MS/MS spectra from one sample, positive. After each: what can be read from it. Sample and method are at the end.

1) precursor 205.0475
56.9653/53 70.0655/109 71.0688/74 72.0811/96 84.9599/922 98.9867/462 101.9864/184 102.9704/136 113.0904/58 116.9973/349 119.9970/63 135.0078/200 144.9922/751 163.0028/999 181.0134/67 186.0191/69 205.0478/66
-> Fragments with one fitting formula: 72.0811 C4H10N+, 70.0655 C4H8N+. RT = 0.3 min

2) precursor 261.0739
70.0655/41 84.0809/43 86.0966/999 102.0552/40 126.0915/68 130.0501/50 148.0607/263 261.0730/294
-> Fragments with one fitting formula: 148.0607 C5H10NO4+, 130.0501 C5H8NO3+, 126.0915 C7H12NO+, 86.0966 C5H12N+. Commonly read as 86.0966 (leucine or isoleucine immonium), though other structures fit. RT = 0.4 min

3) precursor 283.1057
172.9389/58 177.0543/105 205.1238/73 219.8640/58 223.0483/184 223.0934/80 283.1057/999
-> Ion C14H16N2NaO3+, likely [M+Na]+ of C14H16N2O3; structure open. Confidence 0.90. RT = 0.4 min.
Annotated peaks: 283.1057: C14H16N2NaO3+ precursor | 223.0483: C11H8N2NaO2+ (loss of C3H8O) | 177.0543: C10H9O3+ (loss of C4H7N2Na)

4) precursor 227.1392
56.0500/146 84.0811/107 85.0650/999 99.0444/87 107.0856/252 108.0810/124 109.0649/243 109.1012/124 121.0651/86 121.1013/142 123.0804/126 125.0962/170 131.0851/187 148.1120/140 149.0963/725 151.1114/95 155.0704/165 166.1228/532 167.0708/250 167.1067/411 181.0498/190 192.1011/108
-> Ion C11H19N2O3+, likely [M+H]+ of C11H18N2O3; structure open. Confidence 0.81. RT = 1.3 min.
Annotated peaks: 167.1067: C10H15O2+ (loss of CH4N2O) | 167.0708: C9H11O3+ (loss of C2H8N2) | 166.1228: C10H16NO+ (loss of CH3NO2) | 155.0704: C8H11O3+ (loss of C3H8N2) | 151.1114: C10H15O+ (loss of CH4N2O2) | 149.0963: C10H13O+ (loss of CH6N2O2) | 148.1120: C10H14N+ (loss of CH5NO3) | 131.0851: C10H11+ (loss of CH8N2O3) | 125.0962: C8H13O+ (loss of C3H6N2O2) | 123.0804: C8H11O+ (loss of C3H8N2O2) | 121.1013: C9H13+ (loss of C2H6N2O3) | 121.0651: C8H9O+ (loss of C3H10N2O2) | 109.1012: C8H13+ (loss of C3H6N2O3) | 109.0649: C7H9O+ (loss of C4H10N2O2) | 108.0810: C7H10N+ (loss of C4H9NO3) | 107.0856: C8H11+ (loss of C3H8N2O3) | 99.0444: C5H7O2+ (loss of C6H12N2O) | 85.0650: C5H9O+ (loss of C6H10N2O2) | 84.0811: C5H10N+ (loss of C6H9NO3) | 56.0500: C3H6N+ (loss of C8H13NO3)

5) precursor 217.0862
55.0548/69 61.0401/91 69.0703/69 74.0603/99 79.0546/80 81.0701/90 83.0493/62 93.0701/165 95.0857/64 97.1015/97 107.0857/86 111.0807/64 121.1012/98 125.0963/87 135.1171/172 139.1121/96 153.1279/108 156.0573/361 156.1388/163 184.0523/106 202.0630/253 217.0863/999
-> The ion is C13H13O3+. May be an in-source fragment. RT = 2.9 min

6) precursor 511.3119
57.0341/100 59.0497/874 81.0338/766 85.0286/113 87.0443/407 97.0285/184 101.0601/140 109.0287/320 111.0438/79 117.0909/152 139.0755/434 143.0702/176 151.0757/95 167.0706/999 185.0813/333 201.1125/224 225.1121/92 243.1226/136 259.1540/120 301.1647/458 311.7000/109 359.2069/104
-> Best ion formula, uncertain: C24H47O11+. Confidence 0.58. RT = 3.1 min.
Annotated peaks: 259.1540: C13H23O5+ | 243.1226: C12H19O5+ | 225.1121: C12H17O4+ | 201.1125: C10H17O4+ | 185.0813: C9H13O4+ | 167.0706: C9H11O3+ | 151.0757: C9H11O2+ | 143.0702: C7H11O3+ | 139.0755: C8H11O2+ | 117.0909: C6H13O2+ | 111.0438: C6H7O2+ | 109.0287: C6H5O2+ | 101.0601: C5H9O2+ | 97.0285: C5H5O2+ | 87.0443: C4H7O2+ | 85.0286: C4H5O2+ | 81.0338: C5H5O+ | 59.0497: C3H7O+ | 57.0341: C3H5O+

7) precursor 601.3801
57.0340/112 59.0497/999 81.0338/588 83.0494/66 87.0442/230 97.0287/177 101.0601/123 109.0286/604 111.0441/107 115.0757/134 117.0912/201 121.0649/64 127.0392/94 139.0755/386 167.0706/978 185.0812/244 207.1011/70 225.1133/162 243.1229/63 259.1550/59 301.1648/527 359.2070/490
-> Fragments with one fitting formula: 167.0706 C9H11O3+, 139.0755 C8H11O2+, 127.0392 C6H7O3+, 121.0649 C8H9O+, 117.0912 C6H13O2+, 115.0757 C6H11O2+, 111.0441 C6H7O2+, 109.0286 C6H5O2+, 101.0601 C5H9O2+, 97.0287 C5H5O2+, 87.0442 C4H7O2+, 83.0494 C5H7O+, 81.0338 C5H5O+, 59.0497 C3H7O+, 57.0340 C3H5O+. RT = 3.3 min

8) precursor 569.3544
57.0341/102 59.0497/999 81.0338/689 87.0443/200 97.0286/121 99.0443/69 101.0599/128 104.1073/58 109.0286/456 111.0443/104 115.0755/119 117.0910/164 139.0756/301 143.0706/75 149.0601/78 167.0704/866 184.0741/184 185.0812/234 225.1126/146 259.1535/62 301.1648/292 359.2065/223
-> Best ion formula, uncertain: C27H53O12+. Confidence 0.72. RT = 3.3 min.
Annotated peaks: 301.1648: C15H25O6+ | 259.1535: C13H23O5+ | 225.1126: C12H17O4+ | 185.0812: C9H13O4+ | 184.0741: C9H12O4+• | 167.0704: C9H11O3+ | 149.0601: C9H9O2+ | 143.0706: C7H11O3+ | 139.0756: C8H11O2+ | 117.0910: C6H13O2+ | 115.0755: C6H11O2+ | 111.0443: C6H7O2+ | 109.0286: C6H5O2+ | 101.0599: C5H9O2+ | 99.0443: C5H7O2+ | 97.0286: C5H5O2+ | 87.0443: C4H7O2+ | 81.0338: C5H5O+ | 59.0497: C3H7O+ | 57.0341: C3H5O+

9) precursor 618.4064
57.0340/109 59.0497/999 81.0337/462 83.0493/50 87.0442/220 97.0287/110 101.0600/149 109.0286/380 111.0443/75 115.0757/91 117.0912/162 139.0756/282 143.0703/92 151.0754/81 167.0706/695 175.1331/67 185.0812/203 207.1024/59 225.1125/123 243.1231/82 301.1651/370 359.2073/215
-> Fragments with one fitting formula: 167.0706 C9H11O3+, 143.0703 C7H11O3+, 139.0756 C8H11O2+, 117.0912 C6H13O2+, 115.0757 C6H11O2+, 111.0443 C6H7O2+, 109.0286 C6H5O2+, 101.0600 C5H9O2+, 97.0287 C5H5O2+, 87.0442 C4H7O2+, 83.0493 C5H7O+, 81.0337 C5H5O+, 59.0497 C3H7O+, 57.0340 C3H5O+. Ranked ion formulas (unconfirmed): C28H60NO13+ (score 0.38, explains 95%). RT = 3.3 min

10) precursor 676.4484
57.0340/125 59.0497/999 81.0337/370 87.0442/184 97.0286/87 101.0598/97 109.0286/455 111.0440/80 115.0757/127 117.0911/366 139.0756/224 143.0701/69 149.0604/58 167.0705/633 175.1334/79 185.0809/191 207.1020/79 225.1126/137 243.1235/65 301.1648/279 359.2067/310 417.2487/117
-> Fragments with one fitting formula: 167.0705 C9H11O3+, 143.0701 C7H11O3+, 139.0756 C8H11O2+, 117.0911 C6H13O2+, 115.0757 C6H11O2+, 111.0440 C6H7O2+, 109.0286 C6H5O2+, 101.0598 C5H9O2+, 97.0286 C5H5O2+, 87.0442 C4H7O2+, 81.0337 C5H5O+, 59.0497 C3H7O+, 57.0340 C3H5O+. Ranked ion formulas (unconfirmed): C31H66NO14+ (score 0.34, explains 96%). RT = 3.5 min

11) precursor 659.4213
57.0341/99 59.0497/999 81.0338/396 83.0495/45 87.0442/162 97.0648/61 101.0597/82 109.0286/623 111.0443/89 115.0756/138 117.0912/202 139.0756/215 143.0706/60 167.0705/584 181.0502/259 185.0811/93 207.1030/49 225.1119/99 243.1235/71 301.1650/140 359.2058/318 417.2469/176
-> Fragments with one fitting formula: 167.0705 C9H11O3+, 143.0706 C7H11O3+, 139.0756 C8H11O2+, 117.0912 C6H13O2+, 115.0756 C6H11O2+, 111.0443 C6H7O2+, 109.0286 C6H5O2+, 101.0597 C5H9O2+, 97.0648 C6H9O+, 87.0442 C4H7O2+, 81.0338 C5H5O+, 59.0497 C3H7O+. RT = 3.5 min

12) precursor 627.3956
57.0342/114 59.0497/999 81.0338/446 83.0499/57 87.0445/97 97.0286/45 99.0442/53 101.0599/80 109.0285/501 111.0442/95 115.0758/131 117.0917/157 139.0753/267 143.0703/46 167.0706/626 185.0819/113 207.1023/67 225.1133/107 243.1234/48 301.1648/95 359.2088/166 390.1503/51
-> Fragments with one fitting formula: 167.0706 C9H11O3+, 115.0758 C6H11O2+, 111.0442 C6H7O2+, 109.0285 C6H5O2+, 101.0599 C5H9O2+, 99.0442 C5H7O2+, 87.0445 C4H7O2+, 81.0338 C5H5O+, 59.0497 C3H7O+. RT = 3.5 min

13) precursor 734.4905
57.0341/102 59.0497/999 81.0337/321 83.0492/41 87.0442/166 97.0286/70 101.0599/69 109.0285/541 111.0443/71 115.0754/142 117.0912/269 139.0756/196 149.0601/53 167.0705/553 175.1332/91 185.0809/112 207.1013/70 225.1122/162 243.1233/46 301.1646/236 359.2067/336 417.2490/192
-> Fragments with one fitting formula: 167.0705 C9H11O3+, 139.0756 C8H11O2+, 117.0912 C6H13O2+, 115.0754 C6H11O2+, 111.0443 C6H7O2+, 109.0285 C6H5O2+, 101.0599 C5H9O2+, 97.0286 C5H5O2+, 87.0442 C4H7O2+, 81.0337 C5H5O+, 59.0497 C3H7O+, 57.0341 C3H5O+. Ranked ion formulas (unconfirmed): C34H72NO15+ (score 0.40, explains 95%); C38H74NO8P2+ (score 0.19, explains 100%). RT = 3.7 min

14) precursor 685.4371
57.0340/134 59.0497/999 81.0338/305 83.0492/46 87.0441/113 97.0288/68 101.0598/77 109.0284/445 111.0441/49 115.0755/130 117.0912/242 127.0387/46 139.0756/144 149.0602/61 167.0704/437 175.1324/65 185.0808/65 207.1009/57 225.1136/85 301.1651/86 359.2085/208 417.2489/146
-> Fragments with one fitting formula: 139.0756 C8H11O2+, 117.0912 C6H13O2+, 115.0755 C6H11O2+, 109.0284 C6H5O2+, 101.0598 C5H9O2+, 97.0288 C5H5O2+, 87.0441 C4H7O2+, 81.0338 C5H5O+, 59.0497 C3H7O+, 57.0340 C3H5O+. RT = 3.7 min

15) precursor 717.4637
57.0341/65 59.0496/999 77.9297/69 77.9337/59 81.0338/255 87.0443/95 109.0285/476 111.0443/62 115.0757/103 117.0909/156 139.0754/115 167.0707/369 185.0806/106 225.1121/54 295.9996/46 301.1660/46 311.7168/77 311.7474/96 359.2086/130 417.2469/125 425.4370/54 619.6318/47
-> Fragments with one fitting formula: 167.0707 C9H11O3+, 117.0909 C6H13O2+, 115.0757 C6H11O2+, 111.0443 C6H7O2+, 109.0285 C6H5O2+, 87.0443 C4H7O2+, 81.0338 C5H5O+, 59.0496 C3H7O+. Ranked ion formulas (unconfirmed): C47H61N2O4+ (score 0.08, explains 79%). RT = 3.7 min

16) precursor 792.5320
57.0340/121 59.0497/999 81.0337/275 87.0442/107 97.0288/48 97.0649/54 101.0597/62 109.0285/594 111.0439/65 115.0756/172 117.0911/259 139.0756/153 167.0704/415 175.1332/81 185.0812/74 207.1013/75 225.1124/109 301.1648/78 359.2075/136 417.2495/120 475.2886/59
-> Fragments with one fitting formula: 139.0756 C8H11O2+, 117.0911 C6H13O2+, 115.0756 C6H11O2+, 111.0439 C6H7O2+, 109.0285 C6H5O2+, 101.0597 C5H9O2+, 97.0649 C6H9O+, 87.0442 C4H7O2+, 81.0337 C5H5O+, 59.0497 C3H7O+, 57.0340 C3H5O+. RT = 3.9 min

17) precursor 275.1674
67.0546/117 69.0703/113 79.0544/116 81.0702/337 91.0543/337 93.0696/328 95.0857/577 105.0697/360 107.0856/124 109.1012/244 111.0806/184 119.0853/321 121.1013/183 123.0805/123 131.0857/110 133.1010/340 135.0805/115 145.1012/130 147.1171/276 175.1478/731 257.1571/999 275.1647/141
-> Mass differences fit H2O to 257.1571. Fragments with one fitting formula: 111.0806 C7H11O+, 109.1012 C8H13+, 95.0857 C7H11+, 81.0702 C6H9+, 69.0703 C5H9+, 67.0546 C5H7+. RT = 3.9 min

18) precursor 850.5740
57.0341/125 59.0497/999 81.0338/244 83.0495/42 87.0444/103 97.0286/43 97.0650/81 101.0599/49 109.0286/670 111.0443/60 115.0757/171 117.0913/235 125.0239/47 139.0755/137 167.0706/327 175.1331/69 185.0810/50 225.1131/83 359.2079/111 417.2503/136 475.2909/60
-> Fragments with one fitting formula: 167.0706 C9H11O3+, 139.0755 C8H11O2+, 117.0913 C6H13O2+, 115.0757 C6H11O2+, 111.0443 C6H7O2+, 109.0286 C6H5O2+, 97.0650 C6H9O+, 87.0444 C4H7O2+, 81.0338 C5H5O+, 59.0497 C3H7O+, 57.0341 C3H5O+. RT = 4.0 min

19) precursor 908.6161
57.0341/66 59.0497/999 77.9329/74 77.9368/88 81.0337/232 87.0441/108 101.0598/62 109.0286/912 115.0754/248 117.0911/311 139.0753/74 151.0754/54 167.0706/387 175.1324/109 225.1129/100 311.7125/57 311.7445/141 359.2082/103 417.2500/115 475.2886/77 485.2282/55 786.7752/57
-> Fragments with one fitting formula: 167.0706 C9H11O3+, 117.0911 C6H13O2+, 115.0754 C6H11O2+, 109.0286 C6H5O2+, 101.0598 C5H9O2+, 87.0441 C4H7O2+, 81.0337 C5H5O+, 59.0497 C3H7O+. RT = 4.2 min

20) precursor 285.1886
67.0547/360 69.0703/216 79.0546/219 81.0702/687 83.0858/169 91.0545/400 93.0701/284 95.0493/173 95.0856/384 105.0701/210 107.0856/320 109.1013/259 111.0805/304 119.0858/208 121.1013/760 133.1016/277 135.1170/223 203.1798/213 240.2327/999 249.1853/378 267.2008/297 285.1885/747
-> Fragments with one fitting formula: 135.1170 C10H15+, 121.1013 C9H13+, 111.0805 C7H11O+, 109.1013 C8H13+, 107.0856 C8H11+, 95.0856 C7H11+, 95.0493 C6H7O+, 93.0701 C7H9+, 83.0858 C6H11+, 81.0702 C6H9+, 79.0546 C6H7+, 69.0703 C5H9+, 67.0547 C5H7+. RT = 4.4 min

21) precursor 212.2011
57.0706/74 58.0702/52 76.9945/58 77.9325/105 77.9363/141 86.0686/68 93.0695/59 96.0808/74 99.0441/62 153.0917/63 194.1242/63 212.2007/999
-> Best ion formula, uncertain: C13H26NO+. RT = 4.5 min

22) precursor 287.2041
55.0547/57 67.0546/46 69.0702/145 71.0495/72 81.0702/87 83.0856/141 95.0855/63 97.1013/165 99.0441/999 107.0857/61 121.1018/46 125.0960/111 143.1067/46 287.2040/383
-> Ranked ion formulas (unconfirmed): C16H31O2S+ (score 0.89, explains 100%). If C16H31O2S+: fragments: 143.1067 C8H15O2+, 125.0960 C8H13O+, 121.1018 C9H13+, 107.0857 C8H11+, 99.0441 C5H7O2+, 97.1013 C7H13+, 95.0855 C7H11+, 83.0856 C6H11+, 81.0702 C6H9+, 71.0495 C4H7O+, 69.0702 C5H9+, 67.0546 C5H7+, 55.0547 C4H7+. RT = 4.7 min

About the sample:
Species: Homo sapiens
MS platform: Q Exactive
Material: skin swab
Study: Pharm vs Control Skin study
